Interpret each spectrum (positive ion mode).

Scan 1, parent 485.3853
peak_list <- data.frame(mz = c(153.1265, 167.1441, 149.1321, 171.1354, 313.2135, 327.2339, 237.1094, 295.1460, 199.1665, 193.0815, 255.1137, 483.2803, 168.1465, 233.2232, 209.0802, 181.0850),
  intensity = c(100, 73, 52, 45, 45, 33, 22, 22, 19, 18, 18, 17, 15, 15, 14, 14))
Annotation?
Tentative composition C28H53O6+. It comes off at 385 s.

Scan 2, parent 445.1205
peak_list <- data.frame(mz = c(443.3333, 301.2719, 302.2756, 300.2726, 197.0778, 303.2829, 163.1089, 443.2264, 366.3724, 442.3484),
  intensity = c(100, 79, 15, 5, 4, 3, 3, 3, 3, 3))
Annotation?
Probably not a sample metabolite as such: magnesium adduct ion, MgC18H21N4O8+. This scan alone may not settle the call. It comes off at 397 s.

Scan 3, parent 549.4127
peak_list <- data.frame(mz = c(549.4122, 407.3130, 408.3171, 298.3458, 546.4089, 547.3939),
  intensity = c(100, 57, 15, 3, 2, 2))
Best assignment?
Tentative composition C31H58NaO6+. It comes off at 380 s.
Peak formulas, by exact mass: 407.3130 = C23H44NaO4+ | 549.4122 = C31H58NaO6+ precursor

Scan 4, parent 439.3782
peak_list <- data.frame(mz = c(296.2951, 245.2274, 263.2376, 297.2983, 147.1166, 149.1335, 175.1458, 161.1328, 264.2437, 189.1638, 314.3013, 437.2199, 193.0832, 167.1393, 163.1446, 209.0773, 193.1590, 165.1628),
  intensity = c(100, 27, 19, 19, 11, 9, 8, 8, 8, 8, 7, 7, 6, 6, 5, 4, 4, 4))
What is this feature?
C27H51O4+; most likely C27H50O4 as [M+H]+. No structure assigned. Some main peaks are unassigned, so the spectrum may be mixed. It comes off at 398 s.

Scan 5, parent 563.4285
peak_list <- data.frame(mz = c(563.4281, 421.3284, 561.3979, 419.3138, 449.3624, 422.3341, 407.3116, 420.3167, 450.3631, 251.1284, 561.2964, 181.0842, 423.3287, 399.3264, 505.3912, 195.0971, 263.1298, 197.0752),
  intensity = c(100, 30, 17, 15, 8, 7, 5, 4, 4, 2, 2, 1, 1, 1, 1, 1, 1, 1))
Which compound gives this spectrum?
Tentative composition C32H60NaO6+. This scan alone may not settle the call. It comes off at 395 s.
Peak formulas, by exact mass: 181.0842 = C8H14NaO3+ | 251.1284 = C14H19O4+ | 407.3116 = C23H44NaO4+ | 419.3138 = C24H44NaO4+ | 421.3284 = C24H46NaO4+ | 449.3624 = C28H49O4+ | 563.4281 = C32H60NaO6+ precursor

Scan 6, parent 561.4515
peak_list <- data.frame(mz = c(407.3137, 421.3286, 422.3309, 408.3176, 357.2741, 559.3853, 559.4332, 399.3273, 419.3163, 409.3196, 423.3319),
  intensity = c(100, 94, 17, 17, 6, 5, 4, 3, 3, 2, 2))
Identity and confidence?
Tentative composition C35H61O5+. It comes off at 394 s.

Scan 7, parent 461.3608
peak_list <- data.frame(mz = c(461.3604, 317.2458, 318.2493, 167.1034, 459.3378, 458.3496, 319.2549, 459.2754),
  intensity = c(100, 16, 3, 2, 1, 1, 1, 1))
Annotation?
Tentative composition C27H50NaO4+. It comes off at 395 s.
Peak formulas, by exact mass: 167.1034 = C8H16NaO2+ | 317.2458 = C19H34NaO2+ | 461.3604 = C27H50NaO4+ precursor

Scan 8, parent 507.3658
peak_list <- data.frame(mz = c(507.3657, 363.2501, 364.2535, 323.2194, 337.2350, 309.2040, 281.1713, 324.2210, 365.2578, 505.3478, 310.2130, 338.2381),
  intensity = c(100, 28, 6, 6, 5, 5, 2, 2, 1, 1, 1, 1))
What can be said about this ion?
Tentative composition C28H52NaO6+. It comes off at 383 s.
Peak formulas, by exact mass: 281.1713 = C14H26NaO4+ | 309.2040 = C16H30NaO4+ | 323.2194 = C17H32NaO4+ | 337.2350 = C18H34NaO4+ | 363.2501 = C20H36NaO4+ | 507.3657 = C28H52NaO6+ precursor

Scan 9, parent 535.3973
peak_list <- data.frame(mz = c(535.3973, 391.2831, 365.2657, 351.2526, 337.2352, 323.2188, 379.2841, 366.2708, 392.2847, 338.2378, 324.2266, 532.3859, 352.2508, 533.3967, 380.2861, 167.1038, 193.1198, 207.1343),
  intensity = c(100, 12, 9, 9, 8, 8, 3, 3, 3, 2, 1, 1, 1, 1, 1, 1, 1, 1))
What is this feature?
Tentative composition C30H56NaO6+. It comes off at 386 s.
Peak formulas, by exact mass: 167.1038 = C8H16NaO2+ | 193.1198 = C10H18NaO2+ | 323.2188 = C17H32NaO4+ | 337.2352 = C18H34NaO4+ | 351.2526 = C21H35O4+ | 365.2657 = C20H38NaO4+ | 379.2841 = C23H39O4+ | 391.2831 = C22H40NaO4+ | 535.3973 = C30H56NaO6+ precursor

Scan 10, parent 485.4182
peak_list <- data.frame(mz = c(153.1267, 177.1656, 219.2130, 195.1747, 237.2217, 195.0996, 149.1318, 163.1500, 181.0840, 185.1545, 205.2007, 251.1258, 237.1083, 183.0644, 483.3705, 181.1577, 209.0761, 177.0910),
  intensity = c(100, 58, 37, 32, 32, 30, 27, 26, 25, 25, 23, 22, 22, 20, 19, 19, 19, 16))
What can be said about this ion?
Tentative composition C29H57O5+. This scan alone may not settle the call. It comes off at 382 s.

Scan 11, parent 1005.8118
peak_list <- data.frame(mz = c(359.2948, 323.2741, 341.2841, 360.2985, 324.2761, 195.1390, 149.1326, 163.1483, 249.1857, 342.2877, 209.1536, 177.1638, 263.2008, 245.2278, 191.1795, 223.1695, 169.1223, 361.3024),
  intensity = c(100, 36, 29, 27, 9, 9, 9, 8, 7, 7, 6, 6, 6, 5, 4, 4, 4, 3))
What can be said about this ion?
Fragments with one fitting formula: 163.1483 C12H19+, 149.1326 C11H17+. Formula: undetermined. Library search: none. It comes off at 378 s.

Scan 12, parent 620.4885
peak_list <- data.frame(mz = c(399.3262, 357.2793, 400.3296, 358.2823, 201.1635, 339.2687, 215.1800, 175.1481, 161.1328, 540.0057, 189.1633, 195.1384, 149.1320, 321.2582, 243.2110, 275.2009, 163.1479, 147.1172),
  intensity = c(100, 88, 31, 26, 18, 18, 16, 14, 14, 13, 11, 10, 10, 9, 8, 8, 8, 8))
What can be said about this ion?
Tentative composition C37H66NO6+. It comes off at 392 s.
Peak formulas, by exact mass: 147.1172 = C11H15+ | 149.1320 = C11H17+ | 161.1328 = C12H17+ | 163.1479 = C12H19+ | 175.1481 = C13H19+ | 189.1633 = C14H21+ | 195.1384 = C12H19O2+ | 201.1635 = C15H21+ | 215.1800 = C16H23+ | 243.2110 = C18H27+ | 275.2009 = C18H27O2+ | 321.2582 = C24H33+ | 339.2687 = C24H35O+ | 357.2793 = C24H37O2+ | 399.3262 = C27H43O2+

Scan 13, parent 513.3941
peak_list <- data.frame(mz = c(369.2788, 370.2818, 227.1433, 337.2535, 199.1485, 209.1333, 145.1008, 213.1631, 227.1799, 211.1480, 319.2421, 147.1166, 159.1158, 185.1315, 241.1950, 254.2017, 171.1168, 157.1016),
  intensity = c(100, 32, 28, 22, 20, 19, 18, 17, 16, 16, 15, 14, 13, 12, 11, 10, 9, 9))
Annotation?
Tentative composition C33H53O4+. It comes off at 377 s.
Peak formulas, by exact mass: 145.1008 = C11H13+ | 147.1166 = C11H15+ | 157.1016 = C12H13+ | 159.1158 = C12H15+ | 171.1168 = C13H15+ | 185.1315 = C14H17+ | 199.1485 = C15H19+ | 209.1333 = C16H17+ | 211.1480 = C16H19+ | 213.1631 = C16H21+ | 227.1433 = C16H19O+ | 227.1799 = C17H23+ | 241.1950 = C18H25+ | 337.2535 = C24H33O+ | 369.2788 = C25H37O2+

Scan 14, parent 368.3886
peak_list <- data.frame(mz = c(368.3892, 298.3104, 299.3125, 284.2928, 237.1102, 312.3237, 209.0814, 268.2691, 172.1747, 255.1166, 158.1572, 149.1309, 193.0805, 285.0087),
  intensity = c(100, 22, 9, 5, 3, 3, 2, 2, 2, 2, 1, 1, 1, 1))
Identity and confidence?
C24H50NO+; most likely C24H49NO as [M+H]+. No structure assigned. Likely class: Fatty Acyls. This scan alone may not settle the call. It comes off at 389 s.
Peak formulas, by exact mass: 298.3104 = C19H40NO+ | 368.3892 = C24H50NO+ precursor

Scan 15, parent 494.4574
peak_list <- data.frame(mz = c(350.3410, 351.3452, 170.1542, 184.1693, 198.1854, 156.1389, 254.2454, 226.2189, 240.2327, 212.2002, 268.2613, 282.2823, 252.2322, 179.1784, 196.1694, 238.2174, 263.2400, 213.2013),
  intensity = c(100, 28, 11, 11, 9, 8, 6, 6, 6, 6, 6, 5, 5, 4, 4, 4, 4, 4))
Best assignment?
C31H60NO3+; most likely C31H59NO3 as [M+H]+. No structure assigned. It comes off at 383 s.
Peak formulas, by exact mass: 156.1389 = C9H18NO+ | 170.1542 = C10H20NO+ | 184.1693 = C11H22NO+ | 196.1694 = C12H22NO+ | 198.1854 = C12H24NO+ | 212.2002 = C13H26NO+ | 240.2327 = C15H30NO+ | 252.2322 = C16H30NO+ | 350.3410 = C23H44NO+

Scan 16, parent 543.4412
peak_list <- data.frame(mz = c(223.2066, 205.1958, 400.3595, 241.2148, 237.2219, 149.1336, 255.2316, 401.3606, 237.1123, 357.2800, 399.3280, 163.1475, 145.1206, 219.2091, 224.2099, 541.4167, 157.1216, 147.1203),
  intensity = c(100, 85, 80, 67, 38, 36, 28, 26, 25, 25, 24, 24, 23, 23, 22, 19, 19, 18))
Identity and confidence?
Composition C35H59O4+; not identified further. It comes off at 393 s.

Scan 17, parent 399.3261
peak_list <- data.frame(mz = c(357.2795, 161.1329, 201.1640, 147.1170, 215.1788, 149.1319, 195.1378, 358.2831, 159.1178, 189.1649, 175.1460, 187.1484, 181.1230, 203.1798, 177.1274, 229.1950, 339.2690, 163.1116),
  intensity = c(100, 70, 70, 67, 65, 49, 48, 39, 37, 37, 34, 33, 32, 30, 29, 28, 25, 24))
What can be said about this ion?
Tentative composition C27H43O2+. Likely class: Steroids and steroid derivatives. It comes off at 392 s.
Peak formulas, by exact mass: 147.1170 = C11H15+ | 149.1319 = C11H17+ | 161.1329 = C12H17+ | 163.1116 = C11H15O+ | 177.1274 = C12H17O+ | 181.1230 = C11H17O2+ | 187.1484 = C14H19+ | 195.1378 = C12H19O2+ | 201.1640 = C15H21+ | 203.1798 = C15H23+ | 215.1788 = C16H23+ | 229.1950 = C17H25+ | 339.2690 = C24H35O+ | 357.2795 = C24H37O2+
Structure candidates for C27H46O4 [M+H-2H2O]+, most likely first: CC(C)OC(=O)CCC(C)C1CCC2C3C(O)CC4CC(O)CCC4(C)C3CCC12C (0.08) | CC(C)OC(=O)CCC(C)C1CCC2C3CC(O)C4CC(O)CCC4(C)C3CCC12C (in silico) (0.06) | CC(C)OC1CC2CC(O)CCC2(C)C2CCC3(C)C(C(C)CCC(=O)O)CCC3C12 (0.05) | CC(C)OC1CCC2(C)C(C1)CC(O)C1C2CCC2(C)C(C(C)CCC(=O)O)CCC12 (0.04) | not listed (0.77)

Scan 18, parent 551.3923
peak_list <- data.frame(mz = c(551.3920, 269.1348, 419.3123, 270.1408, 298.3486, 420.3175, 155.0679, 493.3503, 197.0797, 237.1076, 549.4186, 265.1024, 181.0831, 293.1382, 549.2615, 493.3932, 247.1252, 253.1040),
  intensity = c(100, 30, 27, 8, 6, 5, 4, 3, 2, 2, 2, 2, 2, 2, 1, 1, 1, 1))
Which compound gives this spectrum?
C30H56NaO7+; most likely C30H56O7 as [M+Na]+. No structure assigned. It comes off at 369 s.

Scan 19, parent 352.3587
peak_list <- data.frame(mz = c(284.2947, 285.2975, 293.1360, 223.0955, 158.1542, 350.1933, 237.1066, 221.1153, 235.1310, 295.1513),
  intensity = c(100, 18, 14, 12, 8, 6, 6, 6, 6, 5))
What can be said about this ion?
Tentative composition C23H46NO+. This scan alone may not settle the call. It comes off at 371 s.
Peak formulas, by exact mass: 158.1542 = C9H20NO+ | 284.2947 = C18H38NO+

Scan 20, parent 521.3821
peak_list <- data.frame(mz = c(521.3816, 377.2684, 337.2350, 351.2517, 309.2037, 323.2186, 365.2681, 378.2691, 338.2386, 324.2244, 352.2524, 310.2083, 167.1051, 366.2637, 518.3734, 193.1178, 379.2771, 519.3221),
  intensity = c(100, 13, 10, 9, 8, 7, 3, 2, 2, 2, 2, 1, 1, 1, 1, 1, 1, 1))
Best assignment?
Tentative composition C29H54NaO6+. This scan alone may not settle the call. It comes off at 371 s.
Peak formulas, by exact mass: 167.1051 = C8H16NaO2+ | 309.2037 = C16H30NaO4+ | 323.2186 = C17H32NaO4+ | 337.2350 = C18H34NaO4+ | 365.2681 = C22H37O4+ | 521.3816 = C29H54NaO6+ precursor

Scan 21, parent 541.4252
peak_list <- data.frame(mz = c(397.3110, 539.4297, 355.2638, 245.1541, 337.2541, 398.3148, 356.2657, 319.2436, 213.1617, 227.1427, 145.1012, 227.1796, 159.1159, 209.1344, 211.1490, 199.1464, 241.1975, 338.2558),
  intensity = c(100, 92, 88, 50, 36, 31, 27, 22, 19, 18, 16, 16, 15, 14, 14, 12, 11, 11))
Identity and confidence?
Tentative composition C35H57O4+. It comes off at 399 s.
Peak formulas, by exact mass: 145.1012 = C11H13+ | 159.1159 = C12H15+ | 211.1490 = C16H19+ | 227.1427 = C16H19O+ | 227.1796 = C17H23+ | 245.1541 = C16H21O2+ | 355.2638 = C24H35O2+ | 397.3110 = C27H41O2+

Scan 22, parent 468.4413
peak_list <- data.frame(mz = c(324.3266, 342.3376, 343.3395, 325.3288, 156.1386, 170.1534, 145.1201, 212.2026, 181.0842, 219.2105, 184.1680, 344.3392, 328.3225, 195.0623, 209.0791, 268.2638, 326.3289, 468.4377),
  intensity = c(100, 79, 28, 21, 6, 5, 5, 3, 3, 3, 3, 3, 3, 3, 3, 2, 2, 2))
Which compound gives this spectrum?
C29H58NO3+; most likely C29H57NO3 as [M+H]+. No structure assigned. Likely class: Fatty Acyls. It comes off at 375 s.
Peak formulas, by exact mass: 156.1386 = C9H18NO+ | 170.1534 = C10H20NO+ | 324.3266 = C21H42NO+ | 342.3376 = C21H44NO2+ | 468.4377 = C29H58NO3+ precursor

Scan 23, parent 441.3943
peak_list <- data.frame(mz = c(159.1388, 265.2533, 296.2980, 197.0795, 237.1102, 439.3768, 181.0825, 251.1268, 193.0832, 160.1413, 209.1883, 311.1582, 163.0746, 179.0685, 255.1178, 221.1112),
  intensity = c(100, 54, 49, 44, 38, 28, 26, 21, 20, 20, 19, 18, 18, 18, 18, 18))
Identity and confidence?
Tentative composition C27H53O4+. It comes off at 381 s.

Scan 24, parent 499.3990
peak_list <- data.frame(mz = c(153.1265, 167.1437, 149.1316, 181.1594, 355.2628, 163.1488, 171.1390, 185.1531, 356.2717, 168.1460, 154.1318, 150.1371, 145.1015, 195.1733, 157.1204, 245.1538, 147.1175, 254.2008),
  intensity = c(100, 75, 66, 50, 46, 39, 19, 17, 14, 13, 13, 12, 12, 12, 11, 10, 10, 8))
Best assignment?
C29H55O6+; most likely C29H54O6 as [M+H]+. No structure assigned. This scan alone may not settle the call. It comes off at 372 s.
Peak formulas, by exact mass: 145.1015 = C11H13+ | 147.1175 = C11H15+ | 149.1316 = C11H17+ | 153.1265 = C10H17O+ | 163.1488 = C12H19+ | 167.1437 = C11H19O+ | 181.1594 = C12H21O+ | 185.1531 = C11H21O2+ | 245.1538 = C16H21O2+

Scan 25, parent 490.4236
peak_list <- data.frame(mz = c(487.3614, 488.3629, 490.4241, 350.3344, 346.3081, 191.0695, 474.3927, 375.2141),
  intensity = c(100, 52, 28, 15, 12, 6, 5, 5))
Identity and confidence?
Composition C29H57NNaO3+; not identified further. This ion alone may not settle the call. Some main peaks are unassigned, so the spectrum may be mixed. It comes off at 400 s.

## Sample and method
Mass spectrometer: maXis
Sample metadata: material: synthetic acyl ester mixture with fatty acid C8:0; run type: standard; method: LC-MS/MS, maXis Q-ToF, positive mode
Project: Synthetic mixtures of acyl esters
Repository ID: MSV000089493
